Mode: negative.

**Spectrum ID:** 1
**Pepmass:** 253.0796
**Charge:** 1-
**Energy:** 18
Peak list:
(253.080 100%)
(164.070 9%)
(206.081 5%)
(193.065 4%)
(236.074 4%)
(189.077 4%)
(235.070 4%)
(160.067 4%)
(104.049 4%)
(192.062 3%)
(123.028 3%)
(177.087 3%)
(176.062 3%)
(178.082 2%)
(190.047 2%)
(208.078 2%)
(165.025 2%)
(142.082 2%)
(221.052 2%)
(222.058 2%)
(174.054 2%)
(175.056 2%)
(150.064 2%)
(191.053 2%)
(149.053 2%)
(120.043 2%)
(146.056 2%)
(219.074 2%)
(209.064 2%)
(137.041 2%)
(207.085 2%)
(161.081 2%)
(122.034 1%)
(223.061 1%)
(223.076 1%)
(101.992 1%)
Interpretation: Mass differences fit H2O to 235.070, CH4O to 221.052. By mass alone: 104.049 C7H6N-. No formula scored well. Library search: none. It comes off at 1.3 min.

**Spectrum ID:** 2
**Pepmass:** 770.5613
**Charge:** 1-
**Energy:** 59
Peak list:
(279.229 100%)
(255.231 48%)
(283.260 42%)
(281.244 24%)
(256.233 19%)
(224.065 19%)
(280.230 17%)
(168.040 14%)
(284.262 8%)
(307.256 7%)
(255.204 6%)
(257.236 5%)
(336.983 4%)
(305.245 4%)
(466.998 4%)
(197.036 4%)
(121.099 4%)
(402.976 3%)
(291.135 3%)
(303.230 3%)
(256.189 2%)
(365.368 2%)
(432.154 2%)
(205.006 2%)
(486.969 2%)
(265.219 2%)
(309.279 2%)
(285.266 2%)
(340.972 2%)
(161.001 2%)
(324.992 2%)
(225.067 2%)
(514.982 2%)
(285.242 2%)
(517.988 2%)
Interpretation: Ion formula probably C43H81NO8P-. It comes off at 1.3 min.
Peak formulas, by exact mass: 305.245 = C20H33O2-; 279.229 = C18H31O2-; 255.231 = C16H31O2-

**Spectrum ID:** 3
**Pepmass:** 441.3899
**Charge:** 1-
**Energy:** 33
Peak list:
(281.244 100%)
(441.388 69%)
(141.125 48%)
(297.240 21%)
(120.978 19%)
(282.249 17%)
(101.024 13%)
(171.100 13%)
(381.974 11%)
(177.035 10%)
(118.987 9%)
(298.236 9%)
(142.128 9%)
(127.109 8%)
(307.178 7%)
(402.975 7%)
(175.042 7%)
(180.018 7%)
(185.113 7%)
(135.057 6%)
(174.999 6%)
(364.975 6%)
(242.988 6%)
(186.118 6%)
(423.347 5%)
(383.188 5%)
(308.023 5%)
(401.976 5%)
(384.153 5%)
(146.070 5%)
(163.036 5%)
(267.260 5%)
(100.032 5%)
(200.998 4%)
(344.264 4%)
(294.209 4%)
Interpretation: By mass alone: 146.070 C8H8N3-, 101.024 C4H5O3-. No formula scored well. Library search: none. It comes off at 1.3 min.

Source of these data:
Organism: Homo sapiens
Mass spectrometer: Agilent 6550 QTOF
Sample metadata: method: HILIC negative mode; material: follicular fluid; clinical group: unexplained infertility; fertility status: UI; sample source: Follicular fluid
Data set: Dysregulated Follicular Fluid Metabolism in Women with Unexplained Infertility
